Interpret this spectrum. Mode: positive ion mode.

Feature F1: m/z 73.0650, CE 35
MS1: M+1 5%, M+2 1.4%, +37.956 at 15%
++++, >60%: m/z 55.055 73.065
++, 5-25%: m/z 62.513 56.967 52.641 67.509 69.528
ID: Ion C4H9O+, likely [M+H]+ of C4H8O; structure open. A better scan would help confirm this. tR 3.0 min.
Assigned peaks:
- 55.055 C4H7+ (H2O lost)
- 73.065 C4H9O+ (precursor)
Chance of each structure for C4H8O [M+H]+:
- Butanone, CCC(C)=O (0.29)
- 2-methylpropanal, CC(C)C=O (0.08)
- 3-Buten-1-ol, C=CCCO (0.06)
- Cyclobutanol, OC1CCC1 (0.05)
- something else (0.52)

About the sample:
Organism: Vibrio cholerae
Instrument: Thermo Fusion Orbitrap
Study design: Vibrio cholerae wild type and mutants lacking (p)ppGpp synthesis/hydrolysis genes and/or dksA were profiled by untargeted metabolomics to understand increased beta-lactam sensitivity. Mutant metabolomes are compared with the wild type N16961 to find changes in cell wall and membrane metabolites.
Genotype: wild type
Strain: N16961 background
Method: rp pos
Material: bacterial cells
This injection: sample source: Bacterial origin
Project: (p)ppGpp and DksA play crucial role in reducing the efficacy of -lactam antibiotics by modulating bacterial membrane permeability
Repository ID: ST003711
